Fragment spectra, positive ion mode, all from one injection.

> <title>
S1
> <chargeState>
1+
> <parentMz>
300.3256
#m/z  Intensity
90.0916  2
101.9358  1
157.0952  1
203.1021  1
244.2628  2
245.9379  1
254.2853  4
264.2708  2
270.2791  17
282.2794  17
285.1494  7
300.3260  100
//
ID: The ion is C19H42NO+. This scan alone may not settle the call. It comes off at 1330 s.

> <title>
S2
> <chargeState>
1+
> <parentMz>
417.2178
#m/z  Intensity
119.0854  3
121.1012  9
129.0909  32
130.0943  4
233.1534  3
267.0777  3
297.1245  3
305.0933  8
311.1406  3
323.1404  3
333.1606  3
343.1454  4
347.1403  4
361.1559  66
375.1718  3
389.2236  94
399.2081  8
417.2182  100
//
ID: Neutral losses: CO to 389.2236, C4H8 to 361.1559. Ranked ion formulas (unconfirmed): C23H30FN2O4+, score 0.61; C24H34O4P+, score 0.36. Top candidate: [M+H]+ of C23H29FN2O4. Assuming C23H30FN2O4+: fragment formulas: 399.2081 C23H28FN2O3+, 389.2236 C22H30FN2O3+, 361.1559 C19H22FN2O4+, 305.0933 C15H14FN2O4+, 129.0909 C7H13O2+, 121.1012 C9H13+. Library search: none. It comes off at 1333 s.

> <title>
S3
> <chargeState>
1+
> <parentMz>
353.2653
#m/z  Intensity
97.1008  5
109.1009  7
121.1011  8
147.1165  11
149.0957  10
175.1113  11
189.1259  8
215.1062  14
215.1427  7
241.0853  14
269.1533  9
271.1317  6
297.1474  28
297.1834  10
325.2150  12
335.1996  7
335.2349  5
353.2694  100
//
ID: Small ions: 149.0957 C10H13O+, 147.1165 C11H15+, 121.1011 C9H13+, 109.1009 C8H13+, 97.1008 C7H13+. No confident formula. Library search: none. It comes off at 1333 s.

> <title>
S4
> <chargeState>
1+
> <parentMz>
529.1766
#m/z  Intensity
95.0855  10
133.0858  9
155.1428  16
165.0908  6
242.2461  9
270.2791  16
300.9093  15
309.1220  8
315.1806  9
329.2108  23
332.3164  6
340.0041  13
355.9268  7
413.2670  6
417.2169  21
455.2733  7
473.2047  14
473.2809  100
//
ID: Small ions: 155.1428 C10H19O+, 133.0858 C6H13O3+, 95.0855 C7H11+. No confident formula. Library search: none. It comes off at 1334 s.

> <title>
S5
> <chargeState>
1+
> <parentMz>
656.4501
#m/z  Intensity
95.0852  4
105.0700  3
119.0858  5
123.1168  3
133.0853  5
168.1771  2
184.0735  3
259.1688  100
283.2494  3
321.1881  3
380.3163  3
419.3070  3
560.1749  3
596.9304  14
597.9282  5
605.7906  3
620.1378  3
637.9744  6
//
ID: Ranked ion formulas (unconfirmed): C39H62NO7+, score 0.40. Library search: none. It comes off at 1335 s.

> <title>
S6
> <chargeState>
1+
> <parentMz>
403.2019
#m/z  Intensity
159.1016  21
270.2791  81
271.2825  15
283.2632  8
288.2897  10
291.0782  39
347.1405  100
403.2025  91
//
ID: [M+H]+ of C23H31O4P; best candidate, uncertain: Cc1cc2c(c(C(C)(C)C)c1)OP(=O)(O)Oc1c(cc(C)cc1C(C)(C)C)C2. It comes off at 1364 s.
Possible structures for C23H31O4P [M+H]+ (probability): 56% Cc1cc2c(c(C(C)(C)C)c1)OP(=O)(O)Oc1c(cc(C)cc1C(C)(C)C)C2; 44% none of these
Peak formulas, by exact mass: m/z 291.0782 C15H16O4P+ (loss of C8H16); m/z 347.1405 C19H24O4P+ (loss of C4H8); m/z 403.2025 C23H32O4P+ (precursor)

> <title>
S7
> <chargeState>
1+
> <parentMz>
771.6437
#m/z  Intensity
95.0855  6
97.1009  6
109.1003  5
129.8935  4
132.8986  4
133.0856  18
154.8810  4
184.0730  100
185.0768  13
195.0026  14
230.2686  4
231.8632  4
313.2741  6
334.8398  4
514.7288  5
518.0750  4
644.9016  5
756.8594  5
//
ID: Small ions: 133.0856 C6H13O3+, 97.1009 C7H13+, 95.0855 C7H11+. No confident formula. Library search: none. It comes off at 1365 s.

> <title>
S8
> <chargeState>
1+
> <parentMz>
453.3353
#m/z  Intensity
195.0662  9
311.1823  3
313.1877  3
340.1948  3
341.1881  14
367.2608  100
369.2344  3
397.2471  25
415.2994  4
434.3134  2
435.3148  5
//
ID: The ion is C30H45O3+. This scan alone may not settle the call. It comes off at 1379 s.

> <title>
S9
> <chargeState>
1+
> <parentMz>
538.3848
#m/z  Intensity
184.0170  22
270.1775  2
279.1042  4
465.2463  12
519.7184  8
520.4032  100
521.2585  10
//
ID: The ion is C27H57NO7P+. This scan alone may not settle the call. Much of the strong signal is not assigned to this ion. It comes off at 1400 s.

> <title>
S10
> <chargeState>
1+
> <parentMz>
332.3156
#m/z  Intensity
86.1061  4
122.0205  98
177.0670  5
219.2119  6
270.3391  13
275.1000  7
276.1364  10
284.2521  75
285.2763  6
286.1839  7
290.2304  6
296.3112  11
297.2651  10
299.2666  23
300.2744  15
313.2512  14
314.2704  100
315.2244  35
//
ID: Tentative composition C19H42NO3+. This scan alone may not settle the call. Much of the strong signal is not assigned to this ion. It comes off at 1402 s.

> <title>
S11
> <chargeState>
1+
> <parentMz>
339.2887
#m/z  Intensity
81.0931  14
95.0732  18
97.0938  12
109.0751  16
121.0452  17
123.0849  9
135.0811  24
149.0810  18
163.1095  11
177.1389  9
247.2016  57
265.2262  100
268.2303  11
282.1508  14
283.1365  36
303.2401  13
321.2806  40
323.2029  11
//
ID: The ion is C21H39O3+. This scan alone may not settle the call. Much of the strong signal is not assigned to this ion. It comes off at 1427 s.

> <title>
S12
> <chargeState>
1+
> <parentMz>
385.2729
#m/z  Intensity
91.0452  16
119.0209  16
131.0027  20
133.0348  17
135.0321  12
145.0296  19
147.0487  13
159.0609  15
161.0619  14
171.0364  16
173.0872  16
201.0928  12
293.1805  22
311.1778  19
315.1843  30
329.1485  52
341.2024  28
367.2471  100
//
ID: The ion is C25H37O3+. This scan alone may not settle the call. Much of the strong signal is not assigned to this ion. It comes off at 1429 s.

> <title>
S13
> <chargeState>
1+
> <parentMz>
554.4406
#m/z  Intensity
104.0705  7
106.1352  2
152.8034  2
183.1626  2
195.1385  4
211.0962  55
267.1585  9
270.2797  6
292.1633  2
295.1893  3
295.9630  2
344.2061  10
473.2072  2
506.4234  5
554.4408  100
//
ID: Tentative composition C32H60NO6+. It comes off at 1434 s.
Peak formulas, by exact mass: m/z 104.0705 C4H10NO2+; m/z 195.1385 C12H19O2+; m/z 211.0962 C11H15O4+; m/z 267.1585 C15H23O4+; m/z 270.2797 C17H36NO+; m/z 295.1893 C17H27O4+; m/z 344.2061 C17H30NO6+; m/z 554.4408 C32H60NO6+ (precursor)

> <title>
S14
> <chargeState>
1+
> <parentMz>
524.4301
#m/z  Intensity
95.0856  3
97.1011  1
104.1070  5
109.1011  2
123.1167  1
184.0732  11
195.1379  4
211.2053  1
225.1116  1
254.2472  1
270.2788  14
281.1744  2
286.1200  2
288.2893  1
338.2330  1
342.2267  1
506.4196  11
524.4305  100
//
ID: Neutral losses: H2O to 506.4196. Small ions: 123.1167 C9H15+, 109.1011 C8H13+, 104.1070 C5H14NO+, 97.1011 C7H13+, 95.0856 C7H11+. No confident formula. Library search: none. It comes off at 1439 s.

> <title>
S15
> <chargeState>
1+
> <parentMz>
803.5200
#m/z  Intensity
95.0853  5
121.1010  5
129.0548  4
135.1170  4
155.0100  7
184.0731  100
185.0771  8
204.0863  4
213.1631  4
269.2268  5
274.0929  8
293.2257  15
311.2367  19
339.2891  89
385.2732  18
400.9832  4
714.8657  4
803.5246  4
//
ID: Small ions: 121.1010 C9H13+, 95.0853 C7H11+. No confident formula. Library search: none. It comes off at 1446 s.

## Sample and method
Species: Homo sapiens
Acquired on: LTQ Orbitrap Velos
Study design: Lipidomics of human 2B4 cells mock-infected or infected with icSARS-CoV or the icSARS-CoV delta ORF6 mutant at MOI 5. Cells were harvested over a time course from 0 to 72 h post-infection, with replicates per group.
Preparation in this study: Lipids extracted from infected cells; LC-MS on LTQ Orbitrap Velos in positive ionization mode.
Material: cells
Method: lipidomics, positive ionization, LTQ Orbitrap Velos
Time: 48 h post-infection
Treatment: mock infection
Dose: MOI 5
Strain: 2B4
Study: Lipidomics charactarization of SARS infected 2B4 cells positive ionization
Tags: proteomics
